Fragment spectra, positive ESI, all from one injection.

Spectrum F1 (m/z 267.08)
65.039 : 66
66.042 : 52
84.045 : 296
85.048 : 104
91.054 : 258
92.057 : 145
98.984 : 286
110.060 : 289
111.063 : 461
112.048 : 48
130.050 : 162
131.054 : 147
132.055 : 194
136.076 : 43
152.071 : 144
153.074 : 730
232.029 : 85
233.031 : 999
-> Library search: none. No formula scored well. Low-mass fragments fit 130.050 C5H8NO3+, 110.060 C6H8NO+, 91.054 C7H7+, 84.045 C4H6NO+, 65.039 C5H5+. tR 7.2 min.

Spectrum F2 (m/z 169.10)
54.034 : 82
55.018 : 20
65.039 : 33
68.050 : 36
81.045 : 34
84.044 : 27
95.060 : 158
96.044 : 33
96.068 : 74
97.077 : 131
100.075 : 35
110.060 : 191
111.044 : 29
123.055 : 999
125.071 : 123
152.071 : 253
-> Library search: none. No formula scored well. tR 7.2 min.

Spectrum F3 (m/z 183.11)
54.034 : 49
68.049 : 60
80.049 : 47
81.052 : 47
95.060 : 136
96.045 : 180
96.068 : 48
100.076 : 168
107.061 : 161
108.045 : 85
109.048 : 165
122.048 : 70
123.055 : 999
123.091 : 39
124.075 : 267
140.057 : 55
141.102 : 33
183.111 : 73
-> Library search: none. No formula scored well. Low-mass fragments fit 123.055 C6H7N2O+, 107.061 C6H7N2+, 100.076 C5H10NO+. tR 7.2 min.

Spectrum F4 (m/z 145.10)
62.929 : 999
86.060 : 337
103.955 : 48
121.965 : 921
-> Reads as inorganic or metal-containing ion. (p = 0.80). tR 7.2 min.

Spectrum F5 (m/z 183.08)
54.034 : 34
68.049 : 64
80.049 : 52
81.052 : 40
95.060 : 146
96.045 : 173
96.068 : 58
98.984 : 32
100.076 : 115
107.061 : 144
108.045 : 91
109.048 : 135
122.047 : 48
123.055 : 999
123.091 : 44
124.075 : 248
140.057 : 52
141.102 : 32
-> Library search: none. No formula scored well. tR 7.2 min.

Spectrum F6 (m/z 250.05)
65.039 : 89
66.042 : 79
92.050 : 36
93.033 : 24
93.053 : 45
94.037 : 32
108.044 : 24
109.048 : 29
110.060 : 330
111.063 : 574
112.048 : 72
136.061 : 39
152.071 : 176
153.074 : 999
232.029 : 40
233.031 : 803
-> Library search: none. No formula scored well. Low-mass fragments fit 152.071 C8H10NO2+, 110.060 C6H8NO+, 65.039 C5H5+. tR 7.2 min.

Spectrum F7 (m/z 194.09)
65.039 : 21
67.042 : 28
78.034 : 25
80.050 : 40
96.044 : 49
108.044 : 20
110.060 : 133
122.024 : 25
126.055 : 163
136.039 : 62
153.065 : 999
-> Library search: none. No formula scored well. Low-mass fragments fit 126.055 C6H8NO2+, 110.060 C6H8NO+. tR 7.2 min.

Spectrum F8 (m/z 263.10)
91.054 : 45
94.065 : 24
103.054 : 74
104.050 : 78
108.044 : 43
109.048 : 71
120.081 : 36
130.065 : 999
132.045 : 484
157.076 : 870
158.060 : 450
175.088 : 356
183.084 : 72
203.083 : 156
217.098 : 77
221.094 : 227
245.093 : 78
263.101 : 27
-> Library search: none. No formula scored well. Low-mass fragments fit 104.050 C7H6N+, 103.054 C8H7+. tR 7.3 min.

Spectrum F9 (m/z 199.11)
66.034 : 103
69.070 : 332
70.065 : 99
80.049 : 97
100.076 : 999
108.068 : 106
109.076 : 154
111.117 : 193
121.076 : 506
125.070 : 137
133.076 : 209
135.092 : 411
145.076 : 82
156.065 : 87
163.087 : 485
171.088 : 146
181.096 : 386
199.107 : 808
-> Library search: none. No formula scored well. Low-mass fragments fit 145.076 C9H9N2+, 135.092 C8H11N2+, 133.076 C8H9N2+, 121.076 C7H9N2+, 111.117 C8H15+, 109.076 C6H9N2+, 69.070 C5H9+. tR 7.3 min.

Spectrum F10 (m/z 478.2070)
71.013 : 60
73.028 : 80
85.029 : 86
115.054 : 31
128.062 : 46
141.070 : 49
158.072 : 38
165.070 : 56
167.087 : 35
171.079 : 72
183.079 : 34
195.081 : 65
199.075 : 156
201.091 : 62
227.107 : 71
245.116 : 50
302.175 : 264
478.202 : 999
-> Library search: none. No formula scored well. Low-mass fragments fit 165.070 C13H9+, 141.070 C11H9+, 115.054 C9H7+, 85.029 C4H5O2+, 73.028 C3H5O2+, 71.013 C3H3O2+. tR 7.3 min.

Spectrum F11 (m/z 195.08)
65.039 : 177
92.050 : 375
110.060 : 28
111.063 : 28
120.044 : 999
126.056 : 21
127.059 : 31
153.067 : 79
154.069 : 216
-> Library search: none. No formula scored well. Low-mass fragments fit 65.039 C5H5+. tR 7.3 min.

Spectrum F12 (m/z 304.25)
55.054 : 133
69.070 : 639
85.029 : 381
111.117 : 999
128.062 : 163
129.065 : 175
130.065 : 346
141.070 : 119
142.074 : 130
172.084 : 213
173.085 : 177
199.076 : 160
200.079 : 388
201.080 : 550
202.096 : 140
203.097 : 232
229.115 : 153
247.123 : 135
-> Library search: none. No formula scored well. Low-mass fragments fit 111.117 C8H15+, 85.029 C4H5O2+, 69.070 C5H9+, 55.054 C4H7+. tR 7.3 min.

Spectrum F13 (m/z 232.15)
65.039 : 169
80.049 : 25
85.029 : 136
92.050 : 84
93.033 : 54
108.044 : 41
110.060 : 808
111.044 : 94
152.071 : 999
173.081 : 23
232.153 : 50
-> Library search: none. No formula scored well. tR 7.3 min.

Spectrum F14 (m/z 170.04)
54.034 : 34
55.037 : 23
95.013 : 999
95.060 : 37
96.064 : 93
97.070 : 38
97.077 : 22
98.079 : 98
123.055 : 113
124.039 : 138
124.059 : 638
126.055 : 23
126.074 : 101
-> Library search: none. No formula scored well. Low-mass fragments fit 95.013 C5H3O2+. tR 7.3 min.

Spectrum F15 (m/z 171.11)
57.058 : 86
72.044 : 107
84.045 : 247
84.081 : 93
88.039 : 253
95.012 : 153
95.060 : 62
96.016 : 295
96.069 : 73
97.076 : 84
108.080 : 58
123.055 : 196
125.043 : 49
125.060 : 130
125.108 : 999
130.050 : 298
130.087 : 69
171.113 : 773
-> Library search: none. No formula scored well. Low-mass fragments fit 97.076 C5H9N2+, 95.060 C5H7N2+. tR 7.3 min.

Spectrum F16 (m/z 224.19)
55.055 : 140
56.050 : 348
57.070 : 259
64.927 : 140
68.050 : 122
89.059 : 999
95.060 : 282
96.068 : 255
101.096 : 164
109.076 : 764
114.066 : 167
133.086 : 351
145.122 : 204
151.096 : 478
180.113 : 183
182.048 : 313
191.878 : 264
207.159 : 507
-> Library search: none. No formula scored well. tR 7.3 min.

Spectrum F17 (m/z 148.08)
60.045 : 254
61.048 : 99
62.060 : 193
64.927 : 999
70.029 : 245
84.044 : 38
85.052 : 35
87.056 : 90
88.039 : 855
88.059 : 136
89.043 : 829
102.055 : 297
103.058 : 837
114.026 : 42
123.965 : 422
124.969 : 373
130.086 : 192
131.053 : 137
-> Ion formula probably C5H11N2O3+. The selected precursor is its M+1 isotope peak. tR 7.3 min.

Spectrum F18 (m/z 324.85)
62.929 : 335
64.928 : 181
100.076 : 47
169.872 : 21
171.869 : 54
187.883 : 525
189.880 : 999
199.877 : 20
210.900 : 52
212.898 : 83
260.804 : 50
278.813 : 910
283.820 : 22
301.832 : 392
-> Reads as inorganic or metal-containing ion. (p = 0.80). tR 7.3 min.

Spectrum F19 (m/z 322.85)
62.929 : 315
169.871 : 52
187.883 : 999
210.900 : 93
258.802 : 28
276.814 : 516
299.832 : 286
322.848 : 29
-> Reads as inorganic or metal-containing ion. (p = 0.80). tR 7.3 min.

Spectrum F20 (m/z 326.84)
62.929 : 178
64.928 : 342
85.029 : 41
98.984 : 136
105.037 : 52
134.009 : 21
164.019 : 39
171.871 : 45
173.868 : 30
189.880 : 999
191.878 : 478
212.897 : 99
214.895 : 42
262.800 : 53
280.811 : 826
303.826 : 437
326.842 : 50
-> Reads as inorganic or metal-containing ion. (p = 0.80). tR 7.3 min.

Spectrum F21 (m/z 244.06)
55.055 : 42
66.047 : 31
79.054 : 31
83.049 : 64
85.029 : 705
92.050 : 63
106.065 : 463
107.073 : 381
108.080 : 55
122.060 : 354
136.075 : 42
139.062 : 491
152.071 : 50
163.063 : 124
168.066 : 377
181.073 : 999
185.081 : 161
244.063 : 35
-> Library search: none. No formula scored well. Low-mass fragments fit 168.066 C8H10NO3+, 122.060 C7H8NO+, 106.065 C7H8N+, 92.050 C6H6N+, 85.029 C4H5O2+, 83.049 C5H7O+. tR 7.3 min.

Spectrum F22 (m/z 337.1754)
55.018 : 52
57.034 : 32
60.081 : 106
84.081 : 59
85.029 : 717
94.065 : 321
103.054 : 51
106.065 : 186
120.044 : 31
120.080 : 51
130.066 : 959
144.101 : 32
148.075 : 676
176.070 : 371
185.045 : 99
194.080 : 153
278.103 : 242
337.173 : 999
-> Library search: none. No formula scored well. Low-mass fragments fit 130.066 C9H8N+, 106.065 C7H8N+, 103.054 C8H7+, 94.065 C6H8N+, 85.029 C4H5O2+, 84.081 C5H10N+, 60.081 C3H10N+, 55.018 C3H3O+. tR 7.3 min.

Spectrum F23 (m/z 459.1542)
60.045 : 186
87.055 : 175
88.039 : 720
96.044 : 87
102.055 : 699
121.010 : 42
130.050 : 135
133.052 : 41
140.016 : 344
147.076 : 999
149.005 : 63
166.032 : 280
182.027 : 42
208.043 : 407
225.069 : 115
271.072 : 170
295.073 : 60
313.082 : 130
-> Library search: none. No formula scored well. Low-mass fragments fit 147.076 C5H11N2O3+, 130.050 C5H8NO3+, 102.055 C4H8NO2+, 96.044 C5H6NO+, 88.039 C3H6NO2+, 87.055 C3H7N2O+, 60.045 C2H6NO+. tR 7.3 min.

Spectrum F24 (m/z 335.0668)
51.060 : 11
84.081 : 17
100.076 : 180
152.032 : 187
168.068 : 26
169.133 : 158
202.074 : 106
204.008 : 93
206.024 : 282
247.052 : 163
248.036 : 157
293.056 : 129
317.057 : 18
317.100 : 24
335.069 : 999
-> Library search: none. No formula scored well. Low-mass fragments fit 100.076 C5H10NO+, 84.081 C5H10N+. tR 7.3 min.

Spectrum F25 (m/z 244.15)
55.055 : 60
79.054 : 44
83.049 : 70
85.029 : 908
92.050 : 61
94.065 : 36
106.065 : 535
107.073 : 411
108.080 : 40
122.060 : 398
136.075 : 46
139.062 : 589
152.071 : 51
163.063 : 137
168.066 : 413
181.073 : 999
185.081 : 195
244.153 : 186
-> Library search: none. No formula scored well. Low-mass fragments fit 55.055 C4H7+. tR 7.4 min.

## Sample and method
Species: Homo sapiens
Instrument: Q Exactive
Smoking: NonSmoker
Method: pHILIC, Q Exactive, positive mode MS/MS
Material: urine
Clinical group: resistant hypertension patients
Extract: chloroform/methanol/water (1:3:1)
Study: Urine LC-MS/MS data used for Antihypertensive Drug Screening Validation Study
